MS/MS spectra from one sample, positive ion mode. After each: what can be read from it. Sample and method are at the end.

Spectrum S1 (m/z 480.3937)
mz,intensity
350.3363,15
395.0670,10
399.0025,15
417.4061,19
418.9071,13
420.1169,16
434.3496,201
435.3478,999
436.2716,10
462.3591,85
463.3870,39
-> Candidate ion formulas, none certain: C31H50N3O+ (score 0.08, explains 47%). RT 40.3 min.

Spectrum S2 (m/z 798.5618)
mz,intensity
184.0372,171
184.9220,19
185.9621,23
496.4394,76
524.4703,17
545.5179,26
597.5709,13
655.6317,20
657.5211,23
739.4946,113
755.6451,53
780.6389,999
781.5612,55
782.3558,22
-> Best ion formula, uncertain: C44H81NO9P+. A better scan would help confirm this. Some main peaks are unassigned, so the spectrum may be mixed. RT 42.1 min.

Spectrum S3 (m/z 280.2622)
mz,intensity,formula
95.0854,226,C7H11+
109.1010,226,C8H13+
114.0911,119,C6H12NO+
121.1009,107,C9H13+
123.1165,161,C9H15+
128.1067,112,C7H14NO+
135.1165,121,C10H15+
149.1321,145,C11H17+
151.1478,111,C11H19+
163.1478,110,C12H19+
165.1633,116,C12H21+
245.2257,781,C18H29+ (H2O + NH3 lost)
263.2364,999,C18H31O+ (NH3 lost)
280.2626,949,C18H34NO+ precursor
-> Likely the lipid FA 18:2 amide (C18H33NO, [M+H]+). RT 36.7 min.

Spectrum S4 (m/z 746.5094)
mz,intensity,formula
266.2523,37,
291.2191,40,
311.3178,43,
312.2688,36,
364.2259,999,C24H30NO2+
365.1790,21,
383.2126,597,
506.3625,26,
603.6699,19,
605.5426,355,
623.7140,21,
648.5135,28,
728.5023,362,C43H71NO6P+ (H2O lost)
729.6173,24,
-> Best ion formula, uncertain: C43H73NO7P+. Likely class: Glycerophospholipids. A better scan would help confirm this. RT 39.0 min.

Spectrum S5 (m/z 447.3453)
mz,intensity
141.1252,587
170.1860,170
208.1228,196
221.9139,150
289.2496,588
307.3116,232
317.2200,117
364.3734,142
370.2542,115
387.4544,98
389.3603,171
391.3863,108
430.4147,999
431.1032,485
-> No confident match or formula. RT 40.2 min.

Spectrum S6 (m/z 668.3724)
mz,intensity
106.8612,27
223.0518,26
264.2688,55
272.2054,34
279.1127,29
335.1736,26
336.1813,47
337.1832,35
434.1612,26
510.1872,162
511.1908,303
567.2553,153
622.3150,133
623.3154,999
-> Mass differences fit C2H7N to 623.3154. Candidate ion formulas, none certain: C31H59NO12P+ (score 0.12, explains 69%). RT 38.0 min.

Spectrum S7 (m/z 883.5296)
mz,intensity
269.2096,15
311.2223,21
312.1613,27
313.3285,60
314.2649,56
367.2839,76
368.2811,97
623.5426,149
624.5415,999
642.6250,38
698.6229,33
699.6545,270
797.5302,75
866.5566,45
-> Best ion formula, uncertain: C47H80O13P+. A better scan would help confirm this. RT 42.3 min.

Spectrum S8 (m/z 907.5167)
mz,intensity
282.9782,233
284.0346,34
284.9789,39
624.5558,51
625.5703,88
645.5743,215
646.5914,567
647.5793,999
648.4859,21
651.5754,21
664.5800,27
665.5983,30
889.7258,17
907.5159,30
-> Best ion formula, uncertain: C47H79NaO13P+. The selected precursor is its M+2 isotope peak. RT 42.8 min.

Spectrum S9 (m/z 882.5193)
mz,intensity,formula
91.0541,530,C7H7+
93.0698,415,C7H9+
95.0854,315,C7H11+
105.0698,405,C8H9+
107.0851,244,C8H11+
117.0697,392,C9H9+
119.0852,470,C9H11+
121.1007,246,C9H13+
131.0853,627,C10H11+
133.1009,311,C10H13+
145.1006,284,C11H13+
159.1164,261,C12H15+
697.5146,999,
795.4811,521,
-> Best ion formula, uncertain: C50H77NO10P+. RT 38.8 min.

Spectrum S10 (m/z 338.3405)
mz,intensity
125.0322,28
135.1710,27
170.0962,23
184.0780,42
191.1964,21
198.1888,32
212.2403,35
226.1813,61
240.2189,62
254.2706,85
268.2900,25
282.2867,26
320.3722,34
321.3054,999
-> The ion is C22H44NO+. A better scan would help confirm this. RT 39.6 min.

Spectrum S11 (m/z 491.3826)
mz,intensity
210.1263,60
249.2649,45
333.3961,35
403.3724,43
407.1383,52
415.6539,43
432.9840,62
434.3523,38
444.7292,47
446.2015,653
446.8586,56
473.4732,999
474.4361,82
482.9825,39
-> Best ion formula, uncertain: C29H51N2O4+. A better scan would help confirm this. Some main peaks are unassigned, so the spectrum may be mixed. RT 40.3 min.

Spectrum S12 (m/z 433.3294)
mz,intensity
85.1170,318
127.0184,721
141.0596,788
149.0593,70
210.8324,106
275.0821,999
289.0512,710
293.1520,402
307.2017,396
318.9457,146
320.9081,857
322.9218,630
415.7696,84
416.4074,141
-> Best ion formula, uncertain: C27H45O4+. Some main peaks are unassigned, so the spectrum may be mixed. RT 40.1 min.

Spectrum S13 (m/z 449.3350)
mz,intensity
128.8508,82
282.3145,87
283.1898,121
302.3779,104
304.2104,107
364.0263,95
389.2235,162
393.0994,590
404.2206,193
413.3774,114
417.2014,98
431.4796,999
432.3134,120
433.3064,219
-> Best ion formula, uncertain: C26H45N2O4+. A better scan would help confirm this. Some main peaks are unassigned, so the spectrum may be mixed. RT 37.3 min.

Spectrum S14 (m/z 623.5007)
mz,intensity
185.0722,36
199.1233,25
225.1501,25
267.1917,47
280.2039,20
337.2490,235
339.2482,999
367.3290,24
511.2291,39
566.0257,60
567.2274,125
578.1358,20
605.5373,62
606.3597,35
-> Best ion formula, uncertain: C41H67O4+. A better scan would help confirm this. Some main peaks are unassigned, so the spectrum may be mixed. RT 40.6 min.

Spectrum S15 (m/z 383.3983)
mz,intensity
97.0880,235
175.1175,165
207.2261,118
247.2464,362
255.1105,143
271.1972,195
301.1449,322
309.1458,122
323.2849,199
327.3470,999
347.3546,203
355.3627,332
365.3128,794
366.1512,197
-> No annotation. RT 38.6 min.

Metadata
Organism or sample type: Mus musculus
Mass spectrometer: LTQ Orbitrap Velos
Study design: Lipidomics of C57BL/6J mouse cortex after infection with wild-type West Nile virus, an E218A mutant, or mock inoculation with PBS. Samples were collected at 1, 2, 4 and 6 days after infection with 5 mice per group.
Sample: material: brain cortex; strain: C57BL/6J; treatment: West Nile virus E218A mutant; method: LC-MS/MS lipidomics, positive mode, C18 150 mm; extract: MPLEx chloroform/methanol, lipid phase; time: 4 days
Data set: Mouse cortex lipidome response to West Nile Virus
